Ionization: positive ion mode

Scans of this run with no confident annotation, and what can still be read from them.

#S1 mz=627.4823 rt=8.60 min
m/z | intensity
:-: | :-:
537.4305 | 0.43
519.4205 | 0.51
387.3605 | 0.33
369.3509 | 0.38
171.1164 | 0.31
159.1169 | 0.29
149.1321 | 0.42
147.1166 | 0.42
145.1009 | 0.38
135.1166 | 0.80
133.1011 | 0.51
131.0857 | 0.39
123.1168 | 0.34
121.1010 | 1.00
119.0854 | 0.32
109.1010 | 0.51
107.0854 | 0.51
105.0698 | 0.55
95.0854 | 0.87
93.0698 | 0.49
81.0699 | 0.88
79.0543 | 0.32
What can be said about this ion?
Low-mass fragments fit 171.1164 C13H15+, 159.1169 C12H15+, 149.1321 C11H17+, 147.1166 C11H15+, 135.1166 C10H15+, 133.1011 C10H13+, 131.0857 C10H11+, 123.1168 C9H15+, 121.1010 C9H13+, 119.0854 C9H11+, 109.1010 C8H13+, 107.0854 C8H11+, 105.0698 C8H9+, 95.0854 C7H11+, 93.0698 C7H9+, 81.0699 C6H9+, 79.0543 C6H7+. Formula: undetermined. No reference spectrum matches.

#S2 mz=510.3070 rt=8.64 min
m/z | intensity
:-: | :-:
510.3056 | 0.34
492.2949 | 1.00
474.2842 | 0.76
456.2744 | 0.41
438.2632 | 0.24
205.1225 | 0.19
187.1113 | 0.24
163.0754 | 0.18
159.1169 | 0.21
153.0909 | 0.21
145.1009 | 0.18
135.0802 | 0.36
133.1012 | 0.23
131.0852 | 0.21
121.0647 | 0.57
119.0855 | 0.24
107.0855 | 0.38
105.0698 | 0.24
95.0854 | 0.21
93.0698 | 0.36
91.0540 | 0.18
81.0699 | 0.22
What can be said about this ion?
Low-mass fragments fit 159.1169 C12H15+, 133.1012 C10H13+, 131.0852 C10H11+, 121.0647 C8H9O+, 119.0855 C9H11+, 107.0855 C8H11+, 105.0698 C8H9+, 95.0854 C7H11+, 93.0698 C7H9+, 91.0540 C7H7+, 81.0699 C6H9+. Formula: undetermined. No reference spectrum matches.

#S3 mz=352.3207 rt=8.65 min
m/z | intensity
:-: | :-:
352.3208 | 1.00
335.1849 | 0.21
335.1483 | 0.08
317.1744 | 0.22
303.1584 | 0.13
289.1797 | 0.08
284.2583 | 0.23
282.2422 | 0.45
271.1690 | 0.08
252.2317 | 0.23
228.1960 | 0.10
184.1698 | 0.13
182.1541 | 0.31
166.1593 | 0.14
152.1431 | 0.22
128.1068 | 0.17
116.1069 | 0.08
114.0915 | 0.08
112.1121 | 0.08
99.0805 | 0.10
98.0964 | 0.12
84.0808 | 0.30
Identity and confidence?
Low-mass fragments fit 166.1593 C11H20N+, 152.1431 C10H18N+, 116.1069 C6H14NO+, 114.0915 C6H12NO+, 112.1121 C7H14N+, 99.0805 C6H11O+, 98.0964 C6H12N+, 84.0808 C5H10N+. Formula: undetermined. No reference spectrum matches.

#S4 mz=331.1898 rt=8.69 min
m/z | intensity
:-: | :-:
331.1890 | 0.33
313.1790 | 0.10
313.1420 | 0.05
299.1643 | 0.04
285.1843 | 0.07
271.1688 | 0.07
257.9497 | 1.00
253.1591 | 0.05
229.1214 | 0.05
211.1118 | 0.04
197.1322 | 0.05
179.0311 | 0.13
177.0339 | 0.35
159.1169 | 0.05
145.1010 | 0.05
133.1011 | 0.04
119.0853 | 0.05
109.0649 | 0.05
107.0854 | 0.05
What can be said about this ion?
Low-mass fragments fit 107.0854 C8H11+. Formula: undetermined. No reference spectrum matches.

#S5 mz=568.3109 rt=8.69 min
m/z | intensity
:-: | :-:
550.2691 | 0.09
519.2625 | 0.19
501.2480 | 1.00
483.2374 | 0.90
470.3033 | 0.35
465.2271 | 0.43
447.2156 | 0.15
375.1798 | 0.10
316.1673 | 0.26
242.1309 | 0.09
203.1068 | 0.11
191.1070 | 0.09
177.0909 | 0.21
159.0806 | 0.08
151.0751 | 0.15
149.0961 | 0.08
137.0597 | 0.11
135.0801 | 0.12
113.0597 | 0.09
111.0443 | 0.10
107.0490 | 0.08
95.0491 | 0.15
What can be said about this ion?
Low-mass fragments fit 149.0961 C10H13O+, 113.0597 C6H9O2+, 111.0443 C6H7O2+, 95.0491 C6H7O+. Formula: undetermined. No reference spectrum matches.

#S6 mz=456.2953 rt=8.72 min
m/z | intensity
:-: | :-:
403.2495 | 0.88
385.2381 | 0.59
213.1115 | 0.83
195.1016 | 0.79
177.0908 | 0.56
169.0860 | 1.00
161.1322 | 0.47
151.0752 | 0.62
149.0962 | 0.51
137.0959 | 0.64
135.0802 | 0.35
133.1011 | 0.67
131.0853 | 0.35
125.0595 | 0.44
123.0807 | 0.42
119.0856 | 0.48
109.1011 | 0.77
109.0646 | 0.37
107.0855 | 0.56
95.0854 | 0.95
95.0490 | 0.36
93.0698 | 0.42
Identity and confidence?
Low-mass fragments fit 161.1322 C12H17+, 149.0962 C10H13O+, 133.1011 C10H13+, 131.0853 C10H11+, 123.0807 C8H11O+, 119.0856 C9H11+, 109.1011 C8H13+, 107.0855 C8H11+, 95.0854 C7H11+, 93.0698 C7H9+. Formula: undetermined. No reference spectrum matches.

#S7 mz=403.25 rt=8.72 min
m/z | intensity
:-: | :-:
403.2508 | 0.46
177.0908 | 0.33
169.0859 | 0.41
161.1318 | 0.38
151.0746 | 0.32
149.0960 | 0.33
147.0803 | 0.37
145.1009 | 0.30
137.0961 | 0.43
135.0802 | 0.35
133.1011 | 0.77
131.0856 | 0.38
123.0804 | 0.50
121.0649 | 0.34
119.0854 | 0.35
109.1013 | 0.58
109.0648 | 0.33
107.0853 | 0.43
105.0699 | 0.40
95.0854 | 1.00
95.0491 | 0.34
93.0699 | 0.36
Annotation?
Low-mass fragments fit 161.1318 C12H17+, 149.0960 C10H13O+, 137.0961 C9H13O+, 133.1011 C10H13+, 131.0856 C10H11+, 123.0804 C8H11O+, 121.0649 C8H9O+, 119.0854 C9H11+, 109.1013 C8H13+, 109.0648 C7H9O+, 107.0853 C8H11+, 105.0699 C8H9+, 95.0854 C7H11+, 95.0491 C6H7O+, 93.0699 C7H9+. Formula: undetermined. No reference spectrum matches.

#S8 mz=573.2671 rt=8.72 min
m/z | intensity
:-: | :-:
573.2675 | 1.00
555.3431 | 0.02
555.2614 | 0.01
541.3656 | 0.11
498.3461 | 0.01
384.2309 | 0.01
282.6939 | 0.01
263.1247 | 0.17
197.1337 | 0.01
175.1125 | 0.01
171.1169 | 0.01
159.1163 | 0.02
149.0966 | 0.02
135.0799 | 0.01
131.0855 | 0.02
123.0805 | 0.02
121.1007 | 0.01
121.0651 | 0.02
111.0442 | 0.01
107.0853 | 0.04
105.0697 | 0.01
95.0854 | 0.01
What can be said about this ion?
Low-mass fragments fit 171.1169 C13H15+, 159.1163 C12H15+, 149.0966 C10H13O+, 131.0855 C10H11+, 123.0805 C8H11O+, 121.1007 C9H13+, 121.0651 C8H9O+, 111.0442 C6H7O2+, 107.0853 C8H11+, 105.0697 C8H9+, 95.0854 C7H11+. Formula: undetermined. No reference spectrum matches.

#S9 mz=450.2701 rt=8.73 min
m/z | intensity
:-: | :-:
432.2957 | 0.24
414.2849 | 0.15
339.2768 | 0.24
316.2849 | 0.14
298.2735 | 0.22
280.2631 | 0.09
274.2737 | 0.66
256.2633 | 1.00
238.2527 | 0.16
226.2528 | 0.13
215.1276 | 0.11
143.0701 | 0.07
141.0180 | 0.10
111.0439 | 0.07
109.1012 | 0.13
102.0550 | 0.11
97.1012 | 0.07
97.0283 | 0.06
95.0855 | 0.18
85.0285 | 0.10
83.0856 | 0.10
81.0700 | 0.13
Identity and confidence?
Low-mass fragments fit 143.0701 C7H11O3+, 111.0439 C6H7O2+, 109.1012 C8H13+, 102.0550 C4H8NO2+, 97.1012 C7H13+, 97.0283 C5H5O2+, 95.0855 C7H11+, 85.0285 C4H5O2+, 83.0856 C6H11+, 81.0700 C6H9+. Formula: undetermined. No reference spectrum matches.

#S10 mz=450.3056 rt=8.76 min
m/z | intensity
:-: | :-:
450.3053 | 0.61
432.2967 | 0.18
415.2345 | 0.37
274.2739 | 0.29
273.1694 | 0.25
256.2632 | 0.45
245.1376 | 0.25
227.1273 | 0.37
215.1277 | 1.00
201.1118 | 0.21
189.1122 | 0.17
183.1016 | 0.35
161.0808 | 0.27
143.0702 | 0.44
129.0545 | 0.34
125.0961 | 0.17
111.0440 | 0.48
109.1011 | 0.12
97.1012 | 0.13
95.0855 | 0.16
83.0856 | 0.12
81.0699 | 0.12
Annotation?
Low-mass fragments fit 143.0702 C7H11O3+, 129.0545 C6H9O3+, 125.0961 C8H13O+, 111.0440 C6H7O2+, 109.1011 C8H13+, 97.1012 C7H13+, 95.0855 C7H11+, 83.0856 C6H11+, 81.0699 C6H9+. Formula: undetermined. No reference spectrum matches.

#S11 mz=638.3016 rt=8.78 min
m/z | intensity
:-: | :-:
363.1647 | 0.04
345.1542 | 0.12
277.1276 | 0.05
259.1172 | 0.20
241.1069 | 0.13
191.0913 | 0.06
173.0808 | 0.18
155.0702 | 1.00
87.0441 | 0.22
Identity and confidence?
Low-mass fragments fit 155.0702 C8H11O3+, 87.0441 C4H7O2+. Formula: undetermined. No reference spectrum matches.

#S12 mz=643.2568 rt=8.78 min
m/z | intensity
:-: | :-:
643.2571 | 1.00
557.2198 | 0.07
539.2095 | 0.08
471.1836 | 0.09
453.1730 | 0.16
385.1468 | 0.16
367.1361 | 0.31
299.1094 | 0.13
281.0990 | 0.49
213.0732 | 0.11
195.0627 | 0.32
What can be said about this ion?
Formula: undetermined. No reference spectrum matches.

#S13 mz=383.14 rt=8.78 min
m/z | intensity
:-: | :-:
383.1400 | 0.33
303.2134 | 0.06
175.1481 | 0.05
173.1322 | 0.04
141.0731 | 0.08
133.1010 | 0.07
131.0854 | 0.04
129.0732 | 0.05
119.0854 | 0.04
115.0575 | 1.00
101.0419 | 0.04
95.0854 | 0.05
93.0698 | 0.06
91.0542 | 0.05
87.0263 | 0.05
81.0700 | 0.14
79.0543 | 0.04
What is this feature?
Low-mass fragments fit 133.1010 C10H13+, 93.0698 C7H9+, 81.0700 C6H9+. Formula: undetermined. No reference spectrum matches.

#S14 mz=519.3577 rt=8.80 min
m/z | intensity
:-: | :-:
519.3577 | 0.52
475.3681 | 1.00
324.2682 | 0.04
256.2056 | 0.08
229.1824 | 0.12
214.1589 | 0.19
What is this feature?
Formula: undetermined. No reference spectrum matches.

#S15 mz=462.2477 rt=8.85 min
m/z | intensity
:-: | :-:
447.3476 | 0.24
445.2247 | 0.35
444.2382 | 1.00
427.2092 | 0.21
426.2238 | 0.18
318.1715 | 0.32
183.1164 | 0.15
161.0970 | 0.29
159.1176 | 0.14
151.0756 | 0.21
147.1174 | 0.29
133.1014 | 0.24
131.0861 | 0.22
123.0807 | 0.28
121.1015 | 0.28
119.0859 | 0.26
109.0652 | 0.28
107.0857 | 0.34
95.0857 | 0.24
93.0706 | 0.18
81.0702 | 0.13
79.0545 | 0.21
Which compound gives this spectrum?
Low-mass fragments fit 147.1174 C11H15+, 133.1014 C10H13+, 131.0861 C10H11+, 123.0807 C8H11O+, 121.1015 C9H13+, 119.0859 C9H11+, 109.0652 C7H9O+, 107.0857 C8H11+, 95.0857 C7H11+, 93.0706 C7H9+, 81.0702 C6H9+, 79.0545 C6H7+. Formula: undetermined. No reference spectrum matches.
